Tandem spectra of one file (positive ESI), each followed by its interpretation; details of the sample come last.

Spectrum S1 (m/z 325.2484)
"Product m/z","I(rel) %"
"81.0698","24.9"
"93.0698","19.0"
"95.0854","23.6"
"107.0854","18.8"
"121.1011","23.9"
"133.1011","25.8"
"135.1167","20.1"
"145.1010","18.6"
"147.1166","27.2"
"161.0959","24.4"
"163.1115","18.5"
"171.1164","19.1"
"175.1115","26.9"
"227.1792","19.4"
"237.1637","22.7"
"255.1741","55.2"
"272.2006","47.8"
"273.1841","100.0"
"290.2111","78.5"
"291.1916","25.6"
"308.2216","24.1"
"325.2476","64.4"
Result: Best ion formula, uncertain: C18H33N2O3+. This spectrum alone may not be enough to confirm it. It comes off at 4.3 min.
Peak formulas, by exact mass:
  81.0698 C6H9+
  93.0698 C7H9+
  95.0854 C7H11+
  107.0854 C8H11+
  121.1011 C9H13+
  133.1011 C10H13+
  135.1167 C10H15+
  145.1010 C11H13+
  147.1166 C11H15+
  161.0959 C11H13O+
  163.1115 C11H15O+
  171.1164 C13H15+
  175.1115 C12H15O+
  227.1792 C17H23+
  272.2006 C18H26NO+
  290.2111 C18H28NO2+
  308.2216 C18H30NO3+
  325.2476 C18H33N2O3+ (precursor)

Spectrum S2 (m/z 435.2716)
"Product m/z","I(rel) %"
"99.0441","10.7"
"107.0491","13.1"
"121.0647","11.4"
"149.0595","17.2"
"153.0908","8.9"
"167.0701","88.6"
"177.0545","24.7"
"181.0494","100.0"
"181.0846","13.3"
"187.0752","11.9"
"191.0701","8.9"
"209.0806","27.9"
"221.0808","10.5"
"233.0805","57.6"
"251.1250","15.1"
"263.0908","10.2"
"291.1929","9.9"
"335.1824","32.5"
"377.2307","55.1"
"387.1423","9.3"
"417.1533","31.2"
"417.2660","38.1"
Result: Small ions: 121.0647 C8H9O+, 107.0491 C7H7O+, 99.0441 C5H7O2+. Ranked ion formulas (unconfirmed): C23H40NaO6+, score 0.08. It comes off at 4.5 min.

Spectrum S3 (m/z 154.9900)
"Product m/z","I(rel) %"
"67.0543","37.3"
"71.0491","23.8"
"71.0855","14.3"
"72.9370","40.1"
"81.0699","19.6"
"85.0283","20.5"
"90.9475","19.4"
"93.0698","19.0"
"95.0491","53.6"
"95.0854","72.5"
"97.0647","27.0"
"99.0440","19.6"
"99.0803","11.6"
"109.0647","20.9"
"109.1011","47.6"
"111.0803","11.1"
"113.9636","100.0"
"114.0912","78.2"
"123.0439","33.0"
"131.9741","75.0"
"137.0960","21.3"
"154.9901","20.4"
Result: Probably not a sample metabolite as such: iron adduct ion, FeC4H7N2O+. This scan alone may not settle the call. It comes off at 4.3 min.

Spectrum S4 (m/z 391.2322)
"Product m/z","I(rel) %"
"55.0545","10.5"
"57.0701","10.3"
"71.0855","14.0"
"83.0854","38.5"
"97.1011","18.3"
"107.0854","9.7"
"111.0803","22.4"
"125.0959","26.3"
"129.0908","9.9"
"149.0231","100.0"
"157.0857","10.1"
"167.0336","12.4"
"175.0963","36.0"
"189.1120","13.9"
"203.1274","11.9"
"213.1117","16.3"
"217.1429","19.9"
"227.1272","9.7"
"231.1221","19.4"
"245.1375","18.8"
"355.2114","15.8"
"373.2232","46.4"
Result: Best ion formula, uncertain: C19H35O8+. It comes off at 4.4 min.
Peak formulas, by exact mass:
  55.0545 C4H7+
  57.0701 C4H9+
  71.0855 C5H11+
  83.0854 C6H11+
  97.1011 C7H13+
  107.0854 C8H11+
  111.0803 C7H11O+
  129.0908 C7H13O2+
  149.0231 C8H5O3+
  157.0857 C8H13O3+
  167.0336 C8H7O4+
  175.0963 C8H15O4+
  189.1120 C9H17O4+
  203.1274 C10H19O4+
  213.1117 C11H17O4+
  217.1429 C11H21O4+
  227.1272 C12H19O4+
  231.1221 C11H19O5+
  245.1375 C12H21O5+
  355.2114 C19H31O6+
  373.2232 C19H33O7+

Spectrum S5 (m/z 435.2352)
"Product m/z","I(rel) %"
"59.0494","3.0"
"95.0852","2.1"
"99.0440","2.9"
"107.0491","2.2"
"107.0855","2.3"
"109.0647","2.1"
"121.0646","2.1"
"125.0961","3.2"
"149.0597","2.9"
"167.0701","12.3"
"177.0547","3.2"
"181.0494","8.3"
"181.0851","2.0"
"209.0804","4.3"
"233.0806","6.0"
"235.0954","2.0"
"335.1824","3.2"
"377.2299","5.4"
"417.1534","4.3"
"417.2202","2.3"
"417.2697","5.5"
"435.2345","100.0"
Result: Best ion formula, uncertain: C22H36NaO7+. It comes off at 4.2 min.
Peak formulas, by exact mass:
  59.0494 C3H7O+
  95.0852 C7H11+
  99.0440 C5H7O2+
  107.0491 C7H7O+
  107.0855 C8H11+
  109.0647 C7H9O+
  121.0646 C8H9O+
  149.0597 C9H9O2+
  167.0701 C9H11O3+
  177.0547 C10H9O3+
  181.0494 C9H9O4+
  181.0851 C10H13O3+
  209.0804 C11H13O4+
  233.0806 C13H13O4+
  235.0954 C13H15O4+
  335.1824 C17H28NaO5+
  377.2299 C20H34NaO5+
  435.2345 C22H36NaO7+ (precursor)

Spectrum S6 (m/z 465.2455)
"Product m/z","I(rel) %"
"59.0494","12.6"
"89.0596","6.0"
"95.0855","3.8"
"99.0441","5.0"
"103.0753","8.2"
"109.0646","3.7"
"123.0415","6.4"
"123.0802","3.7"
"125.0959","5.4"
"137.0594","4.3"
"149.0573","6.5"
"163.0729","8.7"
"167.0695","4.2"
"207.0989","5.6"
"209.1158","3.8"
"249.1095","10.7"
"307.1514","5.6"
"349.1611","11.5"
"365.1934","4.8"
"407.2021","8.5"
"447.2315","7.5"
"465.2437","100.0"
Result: C23H38NaO8+; most likely C23H38O8 as [M+Na]+. No structure assigned. It comes off at 4.4 min.
Peak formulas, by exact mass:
  59.0494 C3H7O+
  89.0596 C4H9O2+
  95.0855 C7H11+
  99.0441 C5H7O2+
  103.0753 C5H11O2+
  109.0646 C7H9O+
  123.0415 C5H8NaO2+
  123.0802 C8H11O+
  137.0594 C8H9O2+
  149.0573 C7H10NaO2+
  163.0729 C8H12NaO2+
  167.0695 C9H11O3+
  207.0989 C10H16NaO3+
  249.1095 C12H18NaO4+
  307.1514 C15H24NaO5+
  349.1611 C17H26NaO6+
  365.1934 C18H30NaO6+
  407.2021 C20H32NaO7+
  465.2437 C23H38NaO8+ (precursor)

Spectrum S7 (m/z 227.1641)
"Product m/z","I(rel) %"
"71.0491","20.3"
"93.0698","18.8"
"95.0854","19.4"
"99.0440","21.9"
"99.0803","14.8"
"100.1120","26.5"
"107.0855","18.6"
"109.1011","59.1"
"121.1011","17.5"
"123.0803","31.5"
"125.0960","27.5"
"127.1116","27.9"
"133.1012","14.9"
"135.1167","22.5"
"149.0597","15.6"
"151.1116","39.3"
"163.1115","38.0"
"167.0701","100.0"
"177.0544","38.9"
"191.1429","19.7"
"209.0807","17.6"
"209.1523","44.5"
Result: C13H23O3+; most likely C13H22O3 as [M+H]+. No structure assigned. It comes off at 4.2 min.
Peak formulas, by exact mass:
  71.0491 C4H7O+
  93.0698 C7H9+
  95.0854 C7H11+
  99.0440 C5H7O2+
  99.0803 C6H11O+
  107.0855 C8H11+
  109.1011 C8H13+
  121.1011 C9H13+
  123.0803 C8H11O+
  127.1116 C8H15O+
  133.1012 C10H13+
  135.1167 C10H15+
  151.1116 C10H15O+
  163.1115 C11H15O+
  191.1429 C13H19O+

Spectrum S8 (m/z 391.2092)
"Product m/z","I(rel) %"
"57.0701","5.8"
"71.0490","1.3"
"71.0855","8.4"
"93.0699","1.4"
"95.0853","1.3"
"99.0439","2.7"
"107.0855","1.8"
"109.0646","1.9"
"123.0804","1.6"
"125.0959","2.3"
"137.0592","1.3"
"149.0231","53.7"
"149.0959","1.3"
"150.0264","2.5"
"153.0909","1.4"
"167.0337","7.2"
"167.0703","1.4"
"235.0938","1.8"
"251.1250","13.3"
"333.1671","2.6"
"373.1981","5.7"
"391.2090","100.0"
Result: C20H32NaO6+; most likely C20H32O6 as [M+Na]+. No structure assigned. It comes off at 4.2 min.
Peak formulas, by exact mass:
  57.0701 C4H9+
  71.0855 C5H11+
  99.0439 C5H7O2+
  149.0231 C8H5O3+
  167.0337 C8H7O4+
  251.1250 C12H20NaO4+
  333.1671 C17H26NaO5+
  373.1981 C20H30NaO5+
  391.2090 C20H32NaO6+ (precursor)

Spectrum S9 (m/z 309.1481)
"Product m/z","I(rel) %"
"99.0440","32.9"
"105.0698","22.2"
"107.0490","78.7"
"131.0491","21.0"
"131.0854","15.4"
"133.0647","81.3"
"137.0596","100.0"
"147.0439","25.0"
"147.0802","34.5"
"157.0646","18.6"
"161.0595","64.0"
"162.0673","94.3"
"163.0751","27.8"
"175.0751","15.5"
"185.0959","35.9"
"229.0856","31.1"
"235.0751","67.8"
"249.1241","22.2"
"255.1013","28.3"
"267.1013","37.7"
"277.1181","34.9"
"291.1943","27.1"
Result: Neutral losses: C3H6 to 267.1013. Ranked ion formulas (unconfirmed): C20H21O3+, score 0.75. If C20H21O3+: peaks explained: 267.1013 C17H15O3+, 255.1013 C16H15O3+, 235.0751 C16H11O2+, 229.0856 C14H13O3+, 185.0959 C13H13O+, 175.0751 C11H11O2+, 163.0751 C10H11O2+, 161.0595 C10H9O2+, 157.0646 C11H9O+, 147.0802 C10H11O+, 147.0439 C9H7O2+, 137.0596 C8H9O2+, 133.0647 C9H9O+, 131.0854 C10H11+, 131.0491 C9H7O+, 107.0490 C7H7O+, 105.0698 C8H9+, 99.0440 C5H7O2+. It comes off at 4.4 min.

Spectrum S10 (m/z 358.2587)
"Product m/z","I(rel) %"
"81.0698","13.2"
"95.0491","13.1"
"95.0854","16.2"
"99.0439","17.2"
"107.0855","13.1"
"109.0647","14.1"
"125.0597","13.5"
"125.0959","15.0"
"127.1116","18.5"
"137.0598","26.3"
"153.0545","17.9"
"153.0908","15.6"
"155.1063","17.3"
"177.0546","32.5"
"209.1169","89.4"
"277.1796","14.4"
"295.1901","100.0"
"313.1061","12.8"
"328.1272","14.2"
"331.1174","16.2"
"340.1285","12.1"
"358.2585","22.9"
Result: C19H36NO5+; most likely C19H32O5 as [M+NH4]+. No structure assigned. This scan alone may not settle the call. It comes off at 4.2 min.
Peak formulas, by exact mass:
  81.0698 C6H9+
  95.0491 C6H7O+
  95.0854 C7H11+
  99.0439 C5H7O2+
  107.0855 C8H11+
  109.0647 C7H9O+
  125.0597 C7H9O2+
  127.1116 C8H15O+
  137.0598 C8H9O2+
  153.0545 C8H9O3+
  153.0908 C9H13O2+
  155.1063 C9H15O2+
  177.0546 C10H9O3+
  277.1796 C17H25O3+
  295.1901 C17H27O4+
  358.2585 C19H36NO5+ (precursor)

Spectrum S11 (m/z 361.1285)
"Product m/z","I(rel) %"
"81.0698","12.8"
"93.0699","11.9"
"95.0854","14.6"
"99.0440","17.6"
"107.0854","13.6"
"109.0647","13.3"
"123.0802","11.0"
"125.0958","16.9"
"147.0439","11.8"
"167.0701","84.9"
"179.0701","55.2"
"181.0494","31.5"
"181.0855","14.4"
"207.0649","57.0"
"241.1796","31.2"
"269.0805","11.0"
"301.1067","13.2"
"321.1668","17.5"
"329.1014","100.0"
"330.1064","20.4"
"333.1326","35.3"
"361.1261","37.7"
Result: C19H21O7+; most likely C19H20O7 as [M+H]+. No structure assigned. It comes off at 4.2 min.
Peak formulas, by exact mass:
  81.0698 C6H9+
  93.0699 C7H9+
  95.0854 C7H11+
  99.0440 C5H7O2+
  107.0854 C8H11+
  109.0647 C7H9O+
  123.0802 C8H11O+
  147.0439 C9H7O2+
  167.0701 C9H11O3+
  179.0701 C10H11O3+
  181.0494 C9H9O4+
  181.0855 C10H13O3+
  207.0649 C11H11O4+
  269.0805 C16H13O4+
  301.1067 C17H17O5+
  329.1014 C18H17O6+
  333.1326 C18H21O6+
  361.1261 C19H21O7+ (precursor)

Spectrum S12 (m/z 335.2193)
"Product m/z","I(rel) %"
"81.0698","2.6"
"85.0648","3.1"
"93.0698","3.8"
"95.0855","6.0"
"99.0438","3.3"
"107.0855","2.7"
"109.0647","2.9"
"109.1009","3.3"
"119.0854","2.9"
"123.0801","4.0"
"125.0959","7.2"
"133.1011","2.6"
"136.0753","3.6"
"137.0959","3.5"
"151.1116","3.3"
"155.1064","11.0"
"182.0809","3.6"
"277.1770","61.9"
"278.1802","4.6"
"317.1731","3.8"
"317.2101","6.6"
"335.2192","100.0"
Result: Best ion formula, uncertain: C18H32NaO4+. This spectrum alone may not be enough to confirm it. It comes off at 4.3 min.
Peak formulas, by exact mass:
  81.0698 C6H9+
  85.0648 C5H9O+
  93.0698 C7H9+
  95.0855 C7H11+
  99.0438 C5H7O2+
  107.0855 C8H11+
  109.0647 C7H9O+
  109.1009 C8H13+
  119.0854 C9H11+
  123.0801 C8H11O+
  133.1011 C10H13+
  137.0959 C9H13O+
  151.1116 C10H15O+
  155.1064 C9H15O2+
  277.1770 C15H26NaO3+
  335.2192 C18H32NaO4+ (precursor)

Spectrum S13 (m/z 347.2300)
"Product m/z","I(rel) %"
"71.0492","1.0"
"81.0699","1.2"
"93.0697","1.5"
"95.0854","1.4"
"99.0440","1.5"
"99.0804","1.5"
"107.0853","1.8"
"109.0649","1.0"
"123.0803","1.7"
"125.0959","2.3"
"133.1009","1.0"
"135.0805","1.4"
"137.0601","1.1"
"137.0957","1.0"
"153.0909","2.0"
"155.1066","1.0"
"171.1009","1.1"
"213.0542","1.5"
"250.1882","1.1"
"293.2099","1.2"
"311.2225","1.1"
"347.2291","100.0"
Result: Small ions: 155.1066 C9H15O2+, 137.0957 C9H13O+, 137.0601 C8H9O2+, 135.0805 C9H11O+, 133.1009 C10H13+, 123.0803 C8H11O+, 109.0649 C7H9O+, 107.0853 C8H11+, 99.0804 C6H11O+, 99.0440 C5H7O2+, 95.0854 C7H11+, 93.0697 C7H9+, 81.0699 C6H9+, 71.0492 C4H7O+. It comes off at 4.4 min.

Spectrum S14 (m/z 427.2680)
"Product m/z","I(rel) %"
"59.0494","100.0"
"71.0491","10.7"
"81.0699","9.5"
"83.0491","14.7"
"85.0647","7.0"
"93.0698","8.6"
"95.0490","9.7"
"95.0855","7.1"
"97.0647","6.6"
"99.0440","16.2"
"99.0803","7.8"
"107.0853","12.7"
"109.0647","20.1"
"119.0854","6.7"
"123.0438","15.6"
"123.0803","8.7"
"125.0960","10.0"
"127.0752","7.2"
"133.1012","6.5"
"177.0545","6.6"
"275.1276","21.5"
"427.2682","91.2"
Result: Ranked ion formulas (unconfirmed): C23H39O7+, score 0.76. If C23H39O7+: fragment formulas: 177.0545 C10H9O3+, 133.1012 C10H13+, 127.0752 C7H11O2+, 123.0803 C8H11O+, 123.0438 C7H7O2+, 119.0854 C9H11+, 109.0647 C7H9O+, 107.0853 C8H11+, 99.0803 C6H11O+, 99.0440 C5H7O2+, 97.0647 C6H9O+, 95.0855 C7H11+, 95.0490 C6H7O+, 93.0698 C7H9+, 85.0647 C5H9O+, 83.0491 C5H7O+, 81.0699 C6H9+, 71.0491 C4H7O+, 59.0494 C3H7O+. It comes off at 4.4 min.

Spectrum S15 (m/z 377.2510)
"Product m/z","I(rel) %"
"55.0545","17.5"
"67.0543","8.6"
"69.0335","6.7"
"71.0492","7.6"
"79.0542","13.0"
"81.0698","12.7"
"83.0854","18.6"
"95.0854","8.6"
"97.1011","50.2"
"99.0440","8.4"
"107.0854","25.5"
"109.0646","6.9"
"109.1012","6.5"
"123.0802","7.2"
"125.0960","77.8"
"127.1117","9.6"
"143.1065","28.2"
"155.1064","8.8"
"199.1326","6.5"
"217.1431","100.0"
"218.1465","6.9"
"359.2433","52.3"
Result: Best ion formula, uncertain: C19H37O7+. It comes off at 4.4 min.
Peak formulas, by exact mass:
  55.0545 C4H7+
  67.0543 C5H7+
  69.0335 C4H5O+
  71.0492 C4H7O+
  79.0542 C6H7+
  81.0698 C6H9+
  83.0854 C6H11+
  95.0854 C7H11+
  97.1011 C7H13+
  99.0440 C5H7O2+
  107.0854 C8H11+
  109.0646 C7H9O+
  109.1012 C8H13+
  123.0802 C8H11O+
  127.1117 C8H15O+
  143.1065 C8H15O2+
  155.1064 C9H15O2+
  199.1326 C11H19O3+
  217.1431 C11H21O4+
  359.2433 C19H35O6+

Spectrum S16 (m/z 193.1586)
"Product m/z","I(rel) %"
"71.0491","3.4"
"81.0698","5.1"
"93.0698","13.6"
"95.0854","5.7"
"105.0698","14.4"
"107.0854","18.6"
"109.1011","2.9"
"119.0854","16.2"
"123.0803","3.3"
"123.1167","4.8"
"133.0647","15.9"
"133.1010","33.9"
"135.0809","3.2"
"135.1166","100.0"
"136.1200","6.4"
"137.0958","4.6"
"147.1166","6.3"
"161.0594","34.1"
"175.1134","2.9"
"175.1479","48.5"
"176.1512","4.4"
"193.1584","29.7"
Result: C13H21O+; most likely C13H20O as [M+H]+. No structure assigned. It comes off at 4.3 min.
Peak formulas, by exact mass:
  81.0698 C6H9+
  93.0698 C7H9+
  95.0854 C7H11+
  105.0698 C8H9+
  107.0854 C8H11+
  119.0854 C9H11+
  123.1167 C9H15+
  133.1010 C10H13+
  135.1166 C10H15+
  137.0958 C9H13O+
  147.1166 C11H15+
  175.1479 C13H19+
  193.1584 C13H21O+ (precursor)

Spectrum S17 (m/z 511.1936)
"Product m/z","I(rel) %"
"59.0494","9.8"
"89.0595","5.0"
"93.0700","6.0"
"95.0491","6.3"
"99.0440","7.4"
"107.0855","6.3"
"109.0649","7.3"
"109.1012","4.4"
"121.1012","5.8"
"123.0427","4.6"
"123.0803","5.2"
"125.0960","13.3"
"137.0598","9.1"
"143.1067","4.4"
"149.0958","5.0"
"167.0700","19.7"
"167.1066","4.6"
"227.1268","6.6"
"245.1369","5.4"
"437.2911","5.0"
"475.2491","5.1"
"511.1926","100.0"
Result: C26H32NaO9+; most likely C26H32O9 as [M+Na]+. No structure assigned. This ion alone may not settle the call. It comes off at 4.4 min.
Peak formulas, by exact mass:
  59.0494 C3H7O+
  89.0595 C4H9O2+
  93.0700 C7H9+
  95.0491 C6H7O+
  99.0440 C5H7O2+
  107.0855 C8H11+
  109.0649 C7H9O+
  109.1012 C8H13+
  121.1012 C9H13+
  123.0803 C8H11O+
  137.0598 C8H9O2+
  143.1067 C8H15O2+
  149.0958 C10H13O+
  167.0700 C9H11O3+
  167.1066 C10H15O2+
  227.1268 C12H19O4+
  511.1926 C26H32NaO9+ (precursor)

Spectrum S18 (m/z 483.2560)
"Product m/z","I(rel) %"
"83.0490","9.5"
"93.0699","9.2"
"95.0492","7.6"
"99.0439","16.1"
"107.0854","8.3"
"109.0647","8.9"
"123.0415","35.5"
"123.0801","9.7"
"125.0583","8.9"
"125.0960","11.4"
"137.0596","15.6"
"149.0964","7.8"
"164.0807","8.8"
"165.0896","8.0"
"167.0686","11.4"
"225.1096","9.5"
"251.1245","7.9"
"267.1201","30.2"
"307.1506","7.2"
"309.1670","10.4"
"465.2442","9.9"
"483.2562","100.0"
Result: Best ion formula, uncertain: C23H40NaO9+. This ion alone may not settle the call. It comes off at 4.2 min.
Peak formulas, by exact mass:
  83.0490 C5H7O+
  93.0699 C7H9+
  95.0492 C6H7O+
  99.0439 C5H7O2+
  107.0854 C8H11+
  109.0647 C7H9O+
  123.0415 C5H8NaO2+
  123.0801 C8H11O+
  137.0596 C8H9O2+
  149.0964 C10H13O+
  167.0686 C7H12NaO3+
  225.1096 C10H18NaO4+
  251.1245 C12H20NaO4+
  267.1201 C12H20NaO5+
  307.1506 C15H24NaO5+
  309.1670 C15H26NaO5+
  465.2442 C23H38NaO8+
  483.2562 C23H40NaO9+ (precursor)

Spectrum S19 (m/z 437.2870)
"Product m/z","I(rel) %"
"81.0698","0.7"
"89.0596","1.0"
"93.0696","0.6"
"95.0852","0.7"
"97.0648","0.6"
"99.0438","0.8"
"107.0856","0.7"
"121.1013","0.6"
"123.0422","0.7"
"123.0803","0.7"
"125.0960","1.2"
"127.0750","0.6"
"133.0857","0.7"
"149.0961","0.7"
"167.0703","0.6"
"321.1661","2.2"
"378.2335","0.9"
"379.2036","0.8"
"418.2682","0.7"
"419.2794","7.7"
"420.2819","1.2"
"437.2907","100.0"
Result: Small ions: 167.0703 C9H11O3+, 149.0961 C10H13O+, 133.0857 C6H13O3+, 127.0750 C7H11O2+, 123.0803 C8H11O+, 121.1013 C9H13+, 107.0856 C8H11+, 99.0438 C5H7O2+, 97.0648 C6H9O+, 95.0852 C7H11+, 93.0696 C7H9+, 89.0596 C4H9O2+, 81.0698 C6H9+. It comes off at 4.4 min.

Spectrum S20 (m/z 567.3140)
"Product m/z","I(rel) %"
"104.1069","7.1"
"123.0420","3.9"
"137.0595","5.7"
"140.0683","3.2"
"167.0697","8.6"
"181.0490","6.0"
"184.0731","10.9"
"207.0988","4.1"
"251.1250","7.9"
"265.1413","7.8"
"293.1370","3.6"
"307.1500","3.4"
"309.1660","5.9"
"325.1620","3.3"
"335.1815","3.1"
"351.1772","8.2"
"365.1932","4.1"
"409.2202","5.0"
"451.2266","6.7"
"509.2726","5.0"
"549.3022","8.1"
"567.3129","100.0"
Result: Neutral losses: H2O to 549.3022. Small ions: 104.1069 C5H14NO+. Commonly read as 104.1069 (choline), though other structures fit. It comes off at 4.2 min.

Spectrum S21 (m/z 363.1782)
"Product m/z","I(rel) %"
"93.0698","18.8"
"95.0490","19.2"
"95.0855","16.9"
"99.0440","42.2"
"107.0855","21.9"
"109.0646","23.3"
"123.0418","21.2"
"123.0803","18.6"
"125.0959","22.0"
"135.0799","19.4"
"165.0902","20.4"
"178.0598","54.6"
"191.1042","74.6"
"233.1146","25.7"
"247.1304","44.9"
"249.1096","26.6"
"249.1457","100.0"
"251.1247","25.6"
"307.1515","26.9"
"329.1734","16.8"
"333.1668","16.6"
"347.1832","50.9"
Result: Best ion formula, uncertain: C18H28NaO6+. This ion alone may not settle the call. It comes off at 4.1 min.
Peak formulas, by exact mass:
  93.0698 C7H9+
  95.0490 C6H7O+
  95.0855 C7H11+
  99.0440 C5H7O2+
  107.0855 C8H11+
  109.0646 C7H9O+
  123.0418 C5H8NaO2+
  123.0803 C8H11O+
  135.0799 C9H11O+
  165.0902 C10H13O2+
  191.1042 C10H16NaO2+
  233.1146 C12H18NaO3+
  247.1304 C13H20NaO3+
  249.1096 C12H18NaO4+
  249.1457 C13H22NaO3+
  251.1247 C12H20NaO4+
  307.1515 C15H24NaO5+
  333.1668 C17H26NaO5+

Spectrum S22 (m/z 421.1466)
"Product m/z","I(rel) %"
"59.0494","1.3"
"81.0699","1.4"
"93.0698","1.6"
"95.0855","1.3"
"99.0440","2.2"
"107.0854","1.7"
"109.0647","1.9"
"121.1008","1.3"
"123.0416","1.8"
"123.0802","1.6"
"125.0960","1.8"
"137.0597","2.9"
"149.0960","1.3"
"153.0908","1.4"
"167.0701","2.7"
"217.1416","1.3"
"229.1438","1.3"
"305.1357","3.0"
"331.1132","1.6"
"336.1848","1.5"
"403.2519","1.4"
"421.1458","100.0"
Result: C19H26NaO9+; most likely C19H26O9 as [M+Na]+. No structure assigned. It comes off at 4.4 min.
Peak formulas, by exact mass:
  59.0494 C3H7O+
  81.0699 C6H9+
  93.0698 C7H9+
  95.0855 C7H11+
  99.0440 C5H7O2+
  107.0854 C8H11+
  109.0647 C7H9O+
  121.1008 C9H13+
  123.0416 C5H8NaO2+
  123.0802 C8H11O+
  137.0597 C8H9O2+
  149.0960 C10H13O+
  153.0908 C9H13O2+
  167.0701 C9H11O3+
  229.1438 C12H21O4+
  305.1357 C15H22NaO5+
  421.1458 C19H26NaO9+ (precursor)

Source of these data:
Source given for the study: built environment
Mass spectrometer: Q Exactive
Study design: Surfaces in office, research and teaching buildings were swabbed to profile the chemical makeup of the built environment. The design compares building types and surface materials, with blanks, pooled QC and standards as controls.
Run details: extract: 50% ethanol; material: plastic surface swab; surface location: garbage_can; setting: teaching building; method: C18 positive ESI Q Exactive Plus
Project: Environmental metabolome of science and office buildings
